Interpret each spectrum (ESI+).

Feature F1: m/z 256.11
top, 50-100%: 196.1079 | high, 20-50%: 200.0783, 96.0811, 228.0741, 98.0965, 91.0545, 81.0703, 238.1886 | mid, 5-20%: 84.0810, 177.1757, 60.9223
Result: By mass alone: 98.0965 C6H12N+, 96.0811 C6H10N+, 91.0545 C7H7+, 84.0810 C5H10N+, 81.0703 C6H9+. Often a marker: 91.0545 (benzyl or tropylium), 84.0810 (lysine or pipecolate immonium); isomers are possible. Retention 1.7 min.

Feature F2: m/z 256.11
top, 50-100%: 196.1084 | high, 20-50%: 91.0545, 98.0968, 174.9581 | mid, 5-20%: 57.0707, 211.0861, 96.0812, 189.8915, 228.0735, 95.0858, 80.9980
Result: By mass alone: 98.0968 C6H12N+, 96.0812 C6H10N+, 95.0858 C7H11+, 91.0545 C7H7+, 57.0707 C4H9+. Often a marker: 91.0545 (benzyl or tropylium); isomers are possible. Retention 1.7 min.

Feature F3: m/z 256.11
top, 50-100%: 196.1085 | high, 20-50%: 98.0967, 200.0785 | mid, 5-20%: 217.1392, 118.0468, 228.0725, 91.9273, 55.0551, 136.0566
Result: By mass alone: 98.0967 C6H12N+, 55.0551 C4H7+. Retention 1.7 min.

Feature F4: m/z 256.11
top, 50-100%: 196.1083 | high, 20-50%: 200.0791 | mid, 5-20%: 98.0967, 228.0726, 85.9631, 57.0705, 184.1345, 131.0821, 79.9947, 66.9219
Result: By mass alone: 98.0967 C6H12N+, 57.0705 C4H9+. Retention 1.7 min.

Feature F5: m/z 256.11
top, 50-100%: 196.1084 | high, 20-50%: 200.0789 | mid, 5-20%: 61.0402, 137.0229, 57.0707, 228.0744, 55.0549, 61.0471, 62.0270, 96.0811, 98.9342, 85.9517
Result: By mass alone: 96.0811 C6H10N+, 57.0707 C4H9+, 55.0549 C4H7+. Retention 1.7 min.

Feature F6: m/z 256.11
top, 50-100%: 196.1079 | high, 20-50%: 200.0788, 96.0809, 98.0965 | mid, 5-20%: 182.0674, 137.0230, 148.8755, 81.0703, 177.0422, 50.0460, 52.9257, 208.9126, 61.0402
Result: By mass alone: 98.0965 C6H12N+, 96.0809 C6H10N+, 81.0703 C6H9+. Retention 1.7 min.

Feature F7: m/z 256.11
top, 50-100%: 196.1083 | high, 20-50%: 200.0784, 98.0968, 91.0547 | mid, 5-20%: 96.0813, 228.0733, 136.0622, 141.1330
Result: By mass alone: 98.0968 C6H12N+, 96.0813 C6H10N+, 91.0547 C7H7+. Often a marker: 91.0547 (benzyl or tropylium); isomers are possible. Retention 1.8 min.

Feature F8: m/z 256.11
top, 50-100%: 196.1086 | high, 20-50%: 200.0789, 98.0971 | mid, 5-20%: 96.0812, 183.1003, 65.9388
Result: By mass alone: 98.0971 C6H12N+, 96.0812 C6H10N+. Retention 1.8 min.

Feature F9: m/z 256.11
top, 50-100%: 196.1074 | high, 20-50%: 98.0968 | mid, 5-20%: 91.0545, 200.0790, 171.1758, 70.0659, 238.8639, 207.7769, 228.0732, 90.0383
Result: By mass alone: 98.0968 C6H12N+, 91.0545 C7H7+, 70.0659 C4H8N+. Often a marker: 91.0545 (benzyl or tropylium); isomers are possible. Retention 1.8 min.

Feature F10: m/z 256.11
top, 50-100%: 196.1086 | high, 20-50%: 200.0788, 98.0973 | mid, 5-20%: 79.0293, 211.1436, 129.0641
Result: By mass alone: 98.0973 C6H12N+. Retention 1.8 min.

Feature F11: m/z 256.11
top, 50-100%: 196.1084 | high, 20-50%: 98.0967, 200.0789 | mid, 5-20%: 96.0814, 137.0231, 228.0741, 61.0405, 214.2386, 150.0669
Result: By mass alone: 98.0967 C6H12N+, 96.0814 C6H10N+. Retention 1.8 min.

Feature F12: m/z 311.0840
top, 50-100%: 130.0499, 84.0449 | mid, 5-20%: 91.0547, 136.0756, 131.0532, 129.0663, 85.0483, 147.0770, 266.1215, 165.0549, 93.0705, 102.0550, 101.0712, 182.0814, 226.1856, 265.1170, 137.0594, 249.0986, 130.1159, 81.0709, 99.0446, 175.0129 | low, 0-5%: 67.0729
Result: By mass alone: 130.0499 C5H8NO3+, 102.0550 C4H8NO2+, 101.0712 C4H9N2O+, 93.0705 C7H9+, 91.0547 C7H7+, 84.0449 C4H6NO+, 81.0709 C6H9+. Often a marker: 91.0547 (benzyl or tropylium), 84.0449 (glutamate or glutamine fragment); isomers are possible. Retention 1.8 min.

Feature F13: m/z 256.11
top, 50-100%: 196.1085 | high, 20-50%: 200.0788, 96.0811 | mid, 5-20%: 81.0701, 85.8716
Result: By mass alone: 96.0811 C6H10N+, 81.0701 C6H9+. Retention 1.8 min.

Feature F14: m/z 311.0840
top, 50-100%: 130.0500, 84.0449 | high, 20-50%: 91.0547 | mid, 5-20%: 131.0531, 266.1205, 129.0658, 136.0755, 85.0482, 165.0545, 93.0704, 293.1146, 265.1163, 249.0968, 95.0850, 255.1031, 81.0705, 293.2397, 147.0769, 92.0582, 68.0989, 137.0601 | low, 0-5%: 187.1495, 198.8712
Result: By mass alone: 130.0500 C5H8NO3+, 93.0704 C7H9+, 91.0547 C7H7+, 84.0449 C4H6NO+, 81.0705 C6H9+. Often a marker: 91.0547 (benzyl or tropylium), 84.0449 (glutamate or glutamine fragment); isomers are possible. Retention 1.8 min.

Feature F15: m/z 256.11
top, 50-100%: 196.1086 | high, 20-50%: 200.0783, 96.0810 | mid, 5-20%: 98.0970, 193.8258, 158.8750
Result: By mass alone: 98.0970 C6H12N+, 96.0810 C6H10N+. Retention 1.8 min.

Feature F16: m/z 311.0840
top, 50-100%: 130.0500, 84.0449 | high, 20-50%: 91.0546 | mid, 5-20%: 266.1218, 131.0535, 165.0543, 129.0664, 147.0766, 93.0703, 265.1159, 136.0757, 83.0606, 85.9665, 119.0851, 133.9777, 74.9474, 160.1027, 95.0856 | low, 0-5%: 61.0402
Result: By mass alone: 130.0500 C5H8NO3+, 119.0851 C9H11+, 95.0856 C7H11+, 93.0703 C7H9+, 91.0546 C7H7+, 84.0449 C4H6NO+, 83.0606 C4H7N2+. Often a marker: 91.0546 (benzyl or tropylium), 84.0449 (glutamate or glutamine fragment); isomers are possible. Retention 1.8 min.

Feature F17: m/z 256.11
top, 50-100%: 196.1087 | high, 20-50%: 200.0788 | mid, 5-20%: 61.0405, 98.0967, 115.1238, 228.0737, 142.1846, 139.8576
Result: By mass alone: 98.0967 C6H12N+. Retention 1.8 min.

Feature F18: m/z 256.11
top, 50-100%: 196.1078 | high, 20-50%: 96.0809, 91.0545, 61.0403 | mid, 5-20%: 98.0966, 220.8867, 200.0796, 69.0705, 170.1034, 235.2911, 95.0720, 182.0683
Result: By mass alone: 98.0966 C6H12N+, 96.0809 C6H10N+, 91.0545 C7H7+, 69.0705 C5H9+. Often a marker: 91.0545 (benzyl or tropylium); isomers are possible. Retention 1.8 min.

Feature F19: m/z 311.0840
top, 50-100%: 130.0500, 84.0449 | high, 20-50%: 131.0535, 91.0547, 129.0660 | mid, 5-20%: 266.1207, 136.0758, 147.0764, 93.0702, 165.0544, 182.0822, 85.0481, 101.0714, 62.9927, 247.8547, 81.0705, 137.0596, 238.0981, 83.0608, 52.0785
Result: By mass alone: 130.0500 C5H8NO3+, 101.0714 C4H9N2O+, 93.0702 C7H9+, 91.0547 C7H7+, 84.0449 C4H6NO+, 83.0608 C4H7N2+, 81.0705 C6H9+. Often a marker: 91.0547 (benzyl or tropylium), 84.0449 (glutamate or glutamine fragment); isomers are possible. Retention 1.8 min.

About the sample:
Instrument: Q Exactive Plus
Preparation in this study: Compound spotted (50 uL, 10 uM), swabbed, extracted immediately in 50% ethanol; LC-MS on Q Exactive Plus, positive mode.
Run type: pooled QC
Method: positive mode, Q Exactive Plus
Project: Swab revision data redo 11 22 2022 backup data
